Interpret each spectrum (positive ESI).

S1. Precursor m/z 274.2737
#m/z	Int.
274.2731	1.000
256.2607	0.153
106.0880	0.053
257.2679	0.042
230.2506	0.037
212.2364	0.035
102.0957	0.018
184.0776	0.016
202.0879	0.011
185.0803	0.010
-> Ion formula C16H36NO2+; adduct and structure open. This scan alone may not settle the call. tR 371 s.

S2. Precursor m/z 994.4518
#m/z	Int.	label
376.1849	1.000
261.1232	0.855	C14H17N2O3+
619.2706	0.739
233.1280	0.363	C13H17N2O2+
506.1868	0.279
377.1893	0.276
620.2723	0.246
359.1190	0.245
591.2751	0.244
994.4551	0.219	C47H64N9O15+ (precursor)
-> Ion formula probably C47H64N9O15+. tR 370 s.

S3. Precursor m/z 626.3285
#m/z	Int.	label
273.1339	1.000
183.1493	0.551	C10H19N2O+
301.1291	0.483
211.1445	0.451	C11H19N2O2+
623.0333	0.416
206.0578	0.173
274.1386	0.160
624.0319	0.137
302.1319	0.114
398.1803	0.114	C20H24N5O4+
-> Ion C31H44N7O7+, likely [M+H]+ of C31H43N7O7; structure open. tR 392 s.

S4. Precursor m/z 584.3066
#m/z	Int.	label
229.1545	1.000	C11H21N2O3+
120.0822	0.237
181.0986	0.118
230.1575	0.112
183.1498	0.111
209.0910	0.081	C10H13N2O3+
245.1293	0.080
217.1317	0.069
376.2198	0.059
263.1363	0.036
-> Ion C30H42N5O7+, likely [M+H]+ of C30H41N5O7; structure open. tR 352 s.

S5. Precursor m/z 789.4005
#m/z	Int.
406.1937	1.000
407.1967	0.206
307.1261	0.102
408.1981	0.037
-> Ion formula probably C36H58N6NaO12+. tR 386 s.

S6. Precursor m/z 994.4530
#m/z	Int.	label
376.1847	1.000
261.1235	0.854	C14H17N2O3+
619.2729	0.554
506.1899	0.363
233.1272	0.302	C13H17N2O2+
591.2781	0.284
359.1186	0.242
994.4495	0.238	C47H64N9O15+ (precursor)
377.1911	0.223
489.2652	0.175
-> Ion formula probably C47H64N9O15+. tR 402 s.

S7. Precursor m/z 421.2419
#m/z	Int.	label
207.1127	1.000	C11H15N2O2+
151.1237	0.562
215.1386	0.335	C10H19N2O3+
179.1191	0.202
208.1149	0.188
152.1286	0.068
129.1021	0.039
130.0673	0.039
216.1499	0.029
207.0753	0.028
-> Ion C21H33N4O5+, likely [M+H]+ of C21H32N4O5; structure open. tR 381 s.

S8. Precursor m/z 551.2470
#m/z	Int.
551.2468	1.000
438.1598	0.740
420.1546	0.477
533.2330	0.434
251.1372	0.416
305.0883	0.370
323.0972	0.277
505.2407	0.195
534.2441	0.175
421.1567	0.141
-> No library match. Candidate ion formulas, none certain: C27H34F3N4O5+ (89% of fragment height). Losses from the precursor: CH2O2 to 505.2407. tR 390 s.

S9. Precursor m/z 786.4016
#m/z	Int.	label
344.1811	1.000
227.1026	0.390
245.1184	0.260
296.1571	0.239
345.1863	0.193
229.1552	0.178	C11H21N2O3+
217.1358	0.177
588.2978	0.150
229.1158	0.123	C8H15N5O3+•
215.1383	0.118	C10H19N2O3+
-> Ion C38H56N7O11+, likely [M+H]+ of C38H55N7O11; structure open. tR 360 s.

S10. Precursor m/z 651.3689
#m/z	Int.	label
244.1284	1.000	C10H18N3O4+
309.1794	0.284
147.0793	0.218	C10H11O+
245.1301	0.074
227.1006	0.064
177.1182	0.056
136.0766	0.055
310.1909	0.054	C19H24N3O+
169.1357	0.054
235.0016	0.051
-> Ion C31H51N6O9+, likely [M+H]+ of C31H50N6O9; structure open. tR 408 s.

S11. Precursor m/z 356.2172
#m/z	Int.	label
197.1288	1.000	C10H17N2O2+ loss of C7H13NO3
154.1601	0.349
243.1710	0.312	C12H23N2O3+ loss of C5H7NO2
129.0678	0.254
211.1826	0.142
132.1031	0.130
197.1647	0.123	C11H21N2O+ loss of C6H9NO4
198.1333	0.109
244.1728	0.070
169.1348	0.065
-> Ion formula probably C17H30N3O5+. This scan alone may not settle the call. tR 334 s.

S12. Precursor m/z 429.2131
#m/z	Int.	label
188.0711	1.000	C11H10NO2+
197.1276	0.194	C10H17N2O2+
146.0616	0.193
159.0918	0.147	C10H11N2+
189.0769	0.102
205.0963	0.083	C11H13N2O2+
144.0820	0.056
170.0605	0.048	C11H8NO+
132.0829	0.044
169.1319	0.027
-> Ion C22H29N4O5+, likely [M+H]+ of C22H28N4O5; structure open. tR 359 s.

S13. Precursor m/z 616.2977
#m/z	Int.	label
229.1550	1.000	C11H21N2O3+
120.0820	0.163
230.1580	0.131
183.1502	0.065
376.2224	0.049	C20H30N3O4+
217.1337	0.034
241.0823	0.028
245.1293	0.026
-> Ion C30H42N5O9+, likely [M+H]+ of C30H41N5O9; structure open. tR 352 s.
Chance of each structure for C30H41N5O9 [M+H]+: 0.07 CCC(C)C(NC(=O)C1CCCN1C(=O)C(Cc1ccccc1)NC(=O)C(CCC(=O)O)NC(=O)C1CCC(=O)N1)C(=O)O (in silico) | 0.04 CC(C)CC(NC(=O)C1CCCN1C(=O)C(Cc1ccccc1)NC(=O)C(CCC(=O)O)NC(=O)C1CCC(=O)N1)C(=O)O (in silico) | 0.89 none of these

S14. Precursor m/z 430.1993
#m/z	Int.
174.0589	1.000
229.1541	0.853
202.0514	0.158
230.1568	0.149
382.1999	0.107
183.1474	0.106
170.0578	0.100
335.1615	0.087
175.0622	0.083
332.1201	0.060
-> Ion C19H32N3O6S+, likely [M+H]+ of C19H31N3O6S; structure open. tR 377 s.

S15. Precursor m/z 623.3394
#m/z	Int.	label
229.1550	1.000	C11H21N2O3+
540.0068	0.637
212.1030	0.422	C9H14N3O3+
281.1500	0.286
309.1442	0.257
477.9882	0.233
558.0155	0.207
393.9698	0.149
475.9949	0.148
455.9862	0.124
-> Ion C29H47N6O9+, likely [M+H]+ of C29H46N6O9; structure open. Another ion of the same compound would help confirm this. tR 355 s.

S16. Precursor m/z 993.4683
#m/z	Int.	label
618.2878	1.000
376.1856	0.987
261.1230	0.685	C14H17N2O3+
505.2031	0.628
358.1346	0.461
619.2901	0.345
489.2697	0.287
601.2622	0.286
233.1283	0.245	C13H17N2O2+
993.4709	0.232	C47H65N10O14+ (precursor)
-> Ion C47H65N10O14+, likely [M+H]+ of C47H64N10O14; structure open. tR 308 s.

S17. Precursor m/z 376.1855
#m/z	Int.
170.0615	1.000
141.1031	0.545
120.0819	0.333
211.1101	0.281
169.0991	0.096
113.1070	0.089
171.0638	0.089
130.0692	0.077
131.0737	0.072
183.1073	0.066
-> Ion formula probably C19H26N3O5+. This scan alone may not settle the call. tR 382 s.

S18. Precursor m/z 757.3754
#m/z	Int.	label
344.1812	1.000	C15H26N3O6+
227.1026	0.464
267.1335	0.439
199.1095	0.238	C12H13N3+•
229.1185	0.142
345.1848	0.138
247.1286	0.083
414.2038	0.072	C27H28NO3+
326.1682	0.072
268.1375	0.063
-> Ion formula probably C37H53N6O11+. tR 410 s.

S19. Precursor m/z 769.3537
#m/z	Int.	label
769.3516	1.000	C39H50N6NaO9+ (precursor)
229.1550	0.182
672.2964	0.123
626.2961	0.062
212.1020	0.056	C9H14N3O3+
244.1283	0.056	C10H18N3O4+
673.3014	0.053
230.1560	0.046
230.1124	0.045	C9H16N3O4+
534.2109	0.040
-> Ion C39H50N6NaO9+, likely [M+Na]+ of C39H50N6O9; structure open. Another ion of the same compound would help confirm this. tR 360 s.

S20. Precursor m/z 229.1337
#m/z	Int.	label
214.1103	1.000	C13H14N2O+•
229.1346	0.494	C14H17N2O+ (precursor)
159.0921	0.154	C10H11N2+ loss of C4H6O
215.1150	0.126
213.1043	0.092
132.0828	0.078
136.0640	0.074
185.1091	0.055
130.0675	0.031
186.1117	0.031
-> Ion C14H17N2O+, likely [M+H]+ of C14H16N2O; structure open. This scan alone may not settle the call. tR 407 s.
Chance of each structure for C14H16N2O [M+H]+: 0.25 Aureusimine B, CC(C)c1ncc(Cc2ccccc2)[nH]c1=O | 0.75 none of these

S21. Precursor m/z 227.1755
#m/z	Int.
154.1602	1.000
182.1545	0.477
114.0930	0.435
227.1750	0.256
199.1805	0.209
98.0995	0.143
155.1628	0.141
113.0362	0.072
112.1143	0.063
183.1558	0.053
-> Ion formula probably C12H23N2O2+. The call may need more than this one scan. tR 350 s.

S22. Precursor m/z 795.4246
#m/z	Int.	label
230.1138	1.000
467.2489	0.476
354.1653	0.347
439.2533	0.282
566.3189	0.140
468.2540	0.131
203.1028	0.129
231.1169	0.100
411.1876	0.099
225.1236	0.095	C11H17N2O3+
-> Ion C36H59N8O12+, likely [M+H]+ of C36H58N8O12; structure open. tR 347 s.
Chance of each structure for C36H58N8O12 [M+H]+: 0.08 CCC(C)C(NC(=O)C(CCC(=O)O)NC(=O)C(CC(C)C)NC(=O)C1CCC(=O)N1)C(=O)NC(C(=O)N1CCCC1C(=O)NC(CC(N)=O)C(=O)O)C(C)C (in silico) | 0.03 CCC(C)C(NC(=O)C1CCC(=O)N1)C(=O)NC(CCC(=O)O)C(=O)NC(C(=O)NC(C(=O)N1CCCC1C(=O)NC(CC(N)=O)C(=O)O)C(C)C)C(C)CC (in silico) | 0.89 none of these

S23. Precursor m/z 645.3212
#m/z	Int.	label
645.3242	1.000	C29H46N6NaO9+ (precursor)
532.2370	0.462
462.2341	0.161
533.2432	0.102
417.1732	0.092
229.1586	0.081	C16H21O+
435.1860	0.075
389.1754	0.066
349.1485	0.065
230.1148	0.054	C12H17NNaO2+
-> Ion C29H46N6NaO9+, likely [M+Na]+ of C29H46N6O9; structure open. tR 357 s.

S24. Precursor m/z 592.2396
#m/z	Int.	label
188.0713	1.000
316.1292	0.916	C16H18N3O4+
270.1231	0.817	C15H16N3O2+
205.0973	0.727	C11H13N2O2+
130.0665	0.383
132.0822	0.193
317.1311	0.165
298.1212	0.121	C21H16NO+
271.1270	0.114
189.0737	0.108
-> Ion formula probably C30H34N5O8+. tR 339 s.
Chance of each structure: 0.06 O=C(O)CCC(NC(=O)C(Cc1c[nH]c2ccccc12)NC(=O)C1CCC(=O)N1)C(=O)NC(Cc1ccccc1)C(=O)O as [M+H]+ (in silico) | 0.04 NC(CCC(=O)O)C(=O)NC(Cc1c[nH]c2ccccc12)C(=O)NC(CCC(=O)O)C(=O)NC(Cc1ccccc1)C(=O)O as [M+H-H2O]+ (in silico) | 0.90 none of these

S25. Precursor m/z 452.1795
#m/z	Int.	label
339.0963	1.000	C13H20N2NaO5S+ loss of C6H11NO
452.1801	0.538	C19H31N3NaO6S+ (precursor)
340.1030	0.104	C13H21N2NaO5S+•
242.0471	0.094	C10H12NO4S+
197.1266	0.090
251.1349	0.073	C11H20N2NaO3+
211.1063	0.064	C10H15N2O3+
138.0553	0.050	C7H8NO2+
225.1227	0.050	C11H17N2O3+
341.0958	0.045
-> Ion C19H31N3NaO6S+, likely [M+Na]+ of C19H31N3O6S; structure open. This scan alone may not settle the call. tR 378 s.

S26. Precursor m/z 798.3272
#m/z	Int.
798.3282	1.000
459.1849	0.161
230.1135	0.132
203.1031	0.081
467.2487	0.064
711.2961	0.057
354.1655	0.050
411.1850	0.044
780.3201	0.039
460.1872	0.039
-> Ion formula probably C35H49N7NaO13+. tR 345 s.

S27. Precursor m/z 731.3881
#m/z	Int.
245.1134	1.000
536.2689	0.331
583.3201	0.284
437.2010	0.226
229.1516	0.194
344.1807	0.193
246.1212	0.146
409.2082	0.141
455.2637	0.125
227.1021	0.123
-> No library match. Formula: undetermined. tR 383 s.

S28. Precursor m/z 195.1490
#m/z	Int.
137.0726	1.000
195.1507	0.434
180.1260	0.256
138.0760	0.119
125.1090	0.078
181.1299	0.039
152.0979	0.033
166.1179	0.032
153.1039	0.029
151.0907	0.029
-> Ion formula C11H19N2O+; adduct and structure open. This scan alone may not settle the call. Some main peaks are unassigned, so the spectrum may be mixed. tR 396 s.

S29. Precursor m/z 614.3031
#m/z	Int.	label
197.1287	1.000	C10H17N2O2+
243.1348	0.678	C14H17N3O+•
241.0837	0.577
259.0912	0.439	C10H15N2O6+
102.0571	0.349
225.1237	0.330	C11H17N2O3+
354.1639	0.262	C16H24N3O6+
229.1554	0.258	C14H19N3+•
261.1334	0.187
215.1405	0.148	C13H17N3+•
-> Ion formula probably C27H44N5O11+. This scan alone may not settle the call. tR 365 s.

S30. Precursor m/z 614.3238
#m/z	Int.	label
261.1343	1.000	C13H17N4O2+
183.1496	0.363	C10H19N2O+
211.1441	0.334	C11H19N2O2+
289.1284	0.318
262.1386	0.163
229.1538	0.132	C11H21N2O3+
194.0551	0.114	C8H8N3O3+
326.2056	0.098
290.1332	0.077
184.1531	0.073
-> Ion formula probably C30H44N7O7+. tR 369 s.

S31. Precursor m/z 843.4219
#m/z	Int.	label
843.4222	1.000	C38H60N8NaO12+ (precursor)
603.3476	0.048
744.3546	0.047
745.3577	0.020
604.3488	0.016
215.1392	0.015
437.2037	0.015
169.1335	0.010	C9H17N2O+
438.2065	0.009
504.2764	0.009
-> Ion C38H60N8NaO12+, likely [M+Na]+ of C38H60N8O12; structure open. Another ion of the same compound would help confirm this. tR 329 s.

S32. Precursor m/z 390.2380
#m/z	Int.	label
188.1439	1.000	C13H18N+
277.1537	0.412	C15H21N2O3+ loss of C6H11NO
132.0819	0.268
245.1642	0.170	C15H21N2O+ loss of C6H11NO3
231.1494	0.164	C14H19N2O+ loss of C7H13NO3
120.0827	0.129
189.1472	0.127
278.1570	0.057
133.0848	0.044
130.0654	0.044	C9H8N+
-> Ion formula probably C21H32N3O4+. tR 396 s.

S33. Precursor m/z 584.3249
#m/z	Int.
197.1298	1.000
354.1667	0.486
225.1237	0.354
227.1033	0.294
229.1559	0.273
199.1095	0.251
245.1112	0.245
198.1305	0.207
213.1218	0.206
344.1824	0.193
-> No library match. Formula: undetermined. tR 361 s.

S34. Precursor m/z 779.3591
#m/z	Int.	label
779.3584	1.000	C37H52N6NaO11+ (precursor)
680.2899	0.352
681.2919	0.115
244.1346	0.085
610.2822	0.082
229.1548	0.075
344.1768	0.054
183.1490	0.051	C10H19N2O+
551.2456	0.046
682.3100	0.043
-> Ion formula probably C37H52N6NaO11+. Another ion of the same compound would help confirm this. tR 411 s.

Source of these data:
Sample origin: Staphylococcus aureus
Instrument: maXis
Preparation in this study: Supernatant adsorbed on XAD16 resin (4 h shaking), eluted with methanol, freeze-dried, resuspended; UPLC C18 (Kinetex 50x2.1 mm), maXis Q-TOF, ESI positive.
This injection: material: culture supernatant XAD16 extract; setting: anaerobic culture; treatment: monoculture; method: C18 reversed phase, ESI positive, maXis Q-TOF; strain: JE2; medium: BHI liquid medium
Project: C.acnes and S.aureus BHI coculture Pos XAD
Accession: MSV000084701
